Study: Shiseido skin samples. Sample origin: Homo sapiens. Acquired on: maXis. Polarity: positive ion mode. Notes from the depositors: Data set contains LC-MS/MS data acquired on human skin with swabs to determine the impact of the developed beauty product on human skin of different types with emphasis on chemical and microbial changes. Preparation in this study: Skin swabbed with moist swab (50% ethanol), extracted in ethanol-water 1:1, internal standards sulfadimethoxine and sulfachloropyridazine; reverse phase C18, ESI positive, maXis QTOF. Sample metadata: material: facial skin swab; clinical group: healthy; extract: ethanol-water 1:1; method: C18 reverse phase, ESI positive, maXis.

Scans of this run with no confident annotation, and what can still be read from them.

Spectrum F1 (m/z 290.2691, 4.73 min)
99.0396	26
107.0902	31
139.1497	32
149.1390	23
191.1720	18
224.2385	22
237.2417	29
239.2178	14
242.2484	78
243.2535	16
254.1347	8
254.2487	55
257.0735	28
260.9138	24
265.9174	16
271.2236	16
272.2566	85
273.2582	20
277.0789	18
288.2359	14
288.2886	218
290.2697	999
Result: Composition C16H36NO3+; not identified further. A better scan would help confirm this.

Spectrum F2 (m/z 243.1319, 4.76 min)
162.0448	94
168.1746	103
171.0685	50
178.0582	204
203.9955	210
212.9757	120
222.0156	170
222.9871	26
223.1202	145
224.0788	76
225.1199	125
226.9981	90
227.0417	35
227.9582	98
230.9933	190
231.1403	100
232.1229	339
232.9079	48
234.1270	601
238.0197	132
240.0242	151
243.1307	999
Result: Precursor loses H2O to 225.1199. No formula scored well. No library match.

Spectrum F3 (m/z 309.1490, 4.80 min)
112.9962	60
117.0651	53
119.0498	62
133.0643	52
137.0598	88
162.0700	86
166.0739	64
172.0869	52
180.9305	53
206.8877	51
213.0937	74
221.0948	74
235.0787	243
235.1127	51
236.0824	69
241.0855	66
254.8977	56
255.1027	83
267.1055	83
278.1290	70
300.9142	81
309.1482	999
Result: Best ion formula, uncertain: C20H21O3+. A better scan would help confirm this.

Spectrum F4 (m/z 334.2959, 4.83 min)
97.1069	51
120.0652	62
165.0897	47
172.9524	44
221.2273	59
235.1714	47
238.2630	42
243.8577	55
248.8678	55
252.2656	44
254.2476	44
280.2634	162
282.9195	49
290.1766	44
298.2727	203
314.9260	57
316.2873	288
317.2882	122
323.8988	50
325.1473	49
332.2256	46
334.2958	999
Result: Best ion formula, uncertain: C18H40NO4+.

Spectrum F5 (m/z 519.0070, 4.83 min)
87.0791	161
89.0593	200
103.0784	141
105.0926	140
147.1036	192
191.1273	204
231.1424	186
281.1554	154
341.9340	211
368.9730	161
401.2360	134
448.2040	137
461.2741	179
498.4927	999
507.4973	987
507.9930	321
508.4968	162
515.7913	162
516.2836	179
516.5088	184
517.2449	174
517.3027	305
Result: Low-mass fragments fit 105.0926 C5H13O2+, 89.0593 C4H9O2+. Possible markers: 89.0593 (polyethylene glycol unit). No formula scored well. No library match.

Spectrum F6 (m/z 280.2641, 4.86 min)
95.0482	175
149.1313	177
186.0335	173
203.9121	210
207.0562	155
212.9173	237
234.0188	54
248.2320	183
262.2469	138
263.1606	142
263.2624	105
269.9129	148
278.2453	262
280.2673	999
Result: Best ion formula, uncertain: C18H34NO+. A better scan would help confirm this.

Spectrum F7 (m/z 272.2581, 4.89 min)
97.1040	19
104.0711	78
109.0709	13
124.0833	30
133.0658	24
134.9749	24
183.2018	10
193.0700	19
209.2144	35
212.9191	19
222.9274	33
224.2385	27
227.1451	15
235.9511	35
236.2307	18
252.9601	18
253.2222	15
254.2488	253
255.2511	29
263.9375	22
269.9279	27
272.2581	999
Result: Best ion formula, uncertain: C16H34NO2+. Estimated probability 0.88.
Chance of each structure for C16H33NO2 [M+H]+: 3-dehydrohexadecasphinganine, CCCCCCCCCCCCCC(=O)C(N)CO: 0.17; other: 0.83
Fragment ions: m/z 272.2581 C16H34NO2+ precursor; m/z 254.2488 C16H32NO+ (H2O lost); m/z 224.2385 C15H30N+ (CH4O2 lost); m/z 104.0711 C4H10NO2+

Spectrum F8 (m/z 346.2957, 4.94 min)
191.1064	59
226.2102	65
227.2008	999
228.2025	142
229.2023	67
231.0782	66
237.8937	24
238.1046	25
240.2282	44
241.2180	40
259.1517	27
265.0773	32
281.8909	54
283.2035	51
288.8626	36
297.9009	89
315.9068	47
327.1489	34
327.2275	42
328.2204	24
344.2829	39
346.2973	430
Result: Composition C19H40NO4+; not identified further. A better scan would help confirm this. Estimated probability 0.92.
Fragment ions: m/z 346.2973 C19H40NO4+ precursor; m/z 227.2008 C14H27O2+

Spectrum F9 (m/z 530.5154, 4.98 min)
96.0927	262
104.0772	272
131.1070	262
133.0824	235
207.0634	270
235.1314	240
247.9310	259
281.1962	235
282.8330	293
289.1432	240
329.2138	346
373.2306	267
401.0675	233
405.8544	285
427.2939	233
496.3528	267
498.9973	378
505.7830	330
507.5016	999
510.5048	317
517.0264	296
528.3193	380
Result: Precursor loses HF to 510.5048. No formula scored well. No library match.

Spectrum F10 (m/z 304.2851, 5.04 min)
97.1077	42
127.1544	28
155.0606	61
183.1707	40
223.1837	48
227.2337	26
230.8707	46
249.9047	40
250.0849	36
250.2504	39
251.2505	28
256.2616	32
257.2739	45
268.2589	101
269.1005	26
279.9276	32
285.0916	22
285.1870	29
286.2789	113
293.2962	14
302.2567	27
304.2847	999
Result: Best ion formula, uncertain: C17H38NO3+. A better scan would help confirm this.

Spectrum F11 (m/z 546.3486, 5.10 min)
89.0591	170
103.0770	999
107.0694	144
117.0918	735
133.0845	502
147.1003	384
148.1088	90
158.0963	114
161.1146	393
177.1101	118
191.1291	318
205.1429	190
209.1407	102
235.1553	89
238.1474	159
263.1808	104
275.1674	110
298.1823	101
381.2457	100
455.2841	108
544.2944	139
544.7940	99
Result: Precursor loses C3H9NO2 to 455.2841. Low-mass fragments fit 107.0694 C4H11O3+, 103.0770 C5H11O2+, 89.0591 C4H9O2+. Possible markers: 89.0591 (polyethylene glycol unit). No formula scored well. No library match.

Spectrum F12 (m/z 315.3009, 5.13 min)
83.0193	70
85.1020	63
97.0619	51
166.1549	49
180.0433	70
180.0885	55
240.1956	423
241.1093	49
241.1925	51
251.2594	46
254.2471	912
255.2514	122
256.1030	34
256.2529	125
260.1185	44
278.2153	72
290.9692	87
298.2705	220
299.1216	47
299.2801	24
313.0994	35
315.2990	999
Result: Best ion formula, uncertain: C18H39N2O2+. A better scan would help confirm this. Estimated probability 0.76.
Fragment ions: m/z 315.2990 C18H39N2O2+ precursor; m/z 254.2471 C16H32NO+ (C2H7NO lost); m/z 85.1020 C6H13+

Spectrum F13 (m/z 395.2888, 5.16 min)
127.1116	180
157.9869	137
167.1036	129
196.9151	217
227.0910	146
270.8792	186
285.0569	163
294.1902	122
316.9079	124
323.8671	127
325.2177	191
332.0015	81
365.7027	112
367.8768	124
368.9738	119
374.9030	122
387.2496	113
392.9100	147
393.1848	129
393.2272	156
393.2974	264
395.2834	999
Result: Composition C20H40N2NaO4+; not identified further. This ion alone may not settle the call. Some main peaks are unassigned, so the spectrum may be mixed.

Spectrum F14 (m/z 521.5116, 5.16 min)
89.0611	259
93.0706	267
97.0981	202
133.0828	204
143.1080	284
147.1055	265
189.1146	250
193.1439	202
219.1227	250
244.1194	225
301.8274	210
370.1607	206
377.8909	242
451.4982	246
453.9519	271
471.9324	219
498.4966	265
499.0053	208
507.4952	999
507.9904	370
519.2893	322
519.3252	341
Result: Low-mass fragments fit 93.0706 C7H9+, 89.0611 C4H9O2+. Possible markers: 89.0611 (polyethylene glycol unit). No formula scored well. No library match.

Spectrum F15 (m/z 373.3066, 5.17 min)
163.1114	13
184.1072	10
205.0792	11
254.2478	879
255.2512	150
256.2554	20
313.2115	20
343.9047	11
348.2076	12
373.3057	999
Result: Tentatively CCCCCCCCCCCCCC(=O)NCCN(CCO)CC(=O)O or a related isomer (C20H40N2O4, [M+H]+). Class: Carboxylic acids and derivatives. A better scan would help confirm this. Estimated probability 0.54.
Chance of each structure for C20H40N2O4 [M+H]+: CCCCCCCCCCCCCC(=O)NCCN(CCO)CC(=O)O: 0.54; other: 0.46
Fragment ions: m/z 373.3057 C20H41N2O4+ precursor; m/z 254.2478 C16H32NO+

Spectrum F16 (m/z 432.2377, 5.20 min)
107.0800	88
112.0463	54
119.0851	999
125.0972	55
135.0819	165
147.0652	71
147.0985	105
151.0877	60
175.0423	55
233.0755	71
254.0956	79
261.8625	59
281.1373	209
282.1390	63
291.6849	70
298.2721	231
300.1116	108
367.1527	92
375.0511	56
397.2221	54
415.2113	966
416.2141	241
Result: Best ion formula, uncertain: C24H34NO6+. Estimated probability 0.60.
Fragment ions: m/z 415.2113 C24H31O6+ (NH3 lost); m/z 281.1373 C15H21O5+; m/z 147.0652 C6H11O4+; m/z 135.0819 C9H11O+; m/z 125.0972 C8H13O+; m/z 119.0851 C9H11+

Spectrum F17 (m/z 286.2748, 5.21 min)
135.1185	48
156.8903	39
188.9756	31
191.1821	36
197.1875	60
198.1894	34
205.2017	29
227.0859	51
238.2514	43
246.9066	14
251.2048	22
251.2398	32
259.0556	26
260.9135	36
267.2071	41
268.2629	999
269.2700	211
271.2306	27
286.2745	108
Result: C17H36NO2+; most likely C17H35NO2 as [M+H]+. No structure assigned. A better scan would help confirm this. Estimated probability 0.87.
Fragment ions: m/z 286.2745 C17H36NO2+ precursor; m/z 268.2629 C17H34NO+ (H2O lost); m/z 238.2514 C16H32N+ (CH4O2 lost); m/z 135.1185 C10H15+

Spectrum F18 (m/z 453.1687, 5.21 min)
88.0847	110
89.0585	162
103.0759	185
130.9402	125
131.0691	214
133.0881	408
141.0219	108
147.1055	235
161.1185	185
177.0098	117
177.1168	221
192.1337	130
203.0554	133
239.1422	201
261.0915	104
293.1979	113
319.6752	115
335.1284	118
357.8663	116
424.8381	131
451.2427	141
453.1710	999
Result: Best ion formula, uncertain: C24H30KO6+. This ion alone may not settle the call.

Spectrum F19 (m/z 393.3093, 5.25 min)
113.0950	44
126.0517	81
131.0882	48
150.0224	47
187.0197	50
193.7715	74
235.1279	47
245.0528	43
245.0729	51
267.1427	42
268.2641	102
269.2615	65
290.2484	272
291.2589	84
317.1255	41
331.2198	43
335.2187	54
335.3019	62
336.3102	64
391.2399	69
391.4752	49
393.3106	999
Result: Tentatively Myristamidopropyl betaine, CCCCCCCCCCCCCC(=O)NCCC[N+](C)(C)CC(=O)[O-] or a related isomer (C21H42N2O3, [M+Na]+). Class: Carboxylic acids and derivatives. A better scan would help confirm this. Estimated probability 0.68.
Chance of each structure for C21H42N2O3 [M+Na]+: Myristamidopropyl betaine, CCCCCCCCCCCCCC(=O)NCCC[N+](C)(C)CC(=O)[O-]: 0.68; other: 0.32
Fragment ions: m/z 393.3106 C21H42N2NaO3+ precursor; m/z 335.3019 C19H40N2NaO+ (C2H2O2 lost); m/z 269.2615 C16H33N2O+; m/z 268.2641 C17H34NO+; m/z 126.0517 C4H9NNaO2+; m/z 113.0950 C7H13O+

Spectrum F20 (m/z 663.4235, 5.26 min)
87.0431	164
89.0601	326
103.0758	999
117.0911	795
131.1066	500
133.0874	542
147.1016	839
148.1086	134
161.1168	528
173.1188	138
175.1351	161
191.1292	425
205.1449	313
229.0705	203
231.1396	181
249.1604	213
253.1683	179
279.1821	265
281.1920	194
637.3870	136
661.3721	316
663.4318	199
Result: Low-mass fragments fit 89.0601 C4H9O2+, 87.0431 C4H7O2+. Possible markers: 89.0601 (polyethylene glycol unit). No formula scored well. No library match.

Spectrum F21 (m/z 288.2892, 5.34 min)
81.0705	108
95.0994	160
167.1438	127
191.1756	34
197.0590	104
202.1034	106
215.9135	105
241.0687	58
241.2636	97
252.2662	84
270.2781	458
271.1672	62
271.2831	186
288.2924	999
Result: C17H38NO2+; most likely C17H37NO2 as [M+H]+. No structure assigned.

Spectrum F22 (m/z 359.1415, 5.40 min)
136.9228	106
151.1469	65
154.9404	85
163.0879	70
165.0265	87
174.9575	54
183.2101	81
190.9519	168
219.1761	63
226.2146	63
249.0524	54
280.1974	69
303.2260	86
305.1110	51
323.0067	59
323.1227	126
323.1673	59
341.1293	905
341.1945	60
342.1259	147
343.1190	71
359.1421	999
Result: Precursor loses H2O to 341.1293, 2 H2O to 323.1227. No formula scored well. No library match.
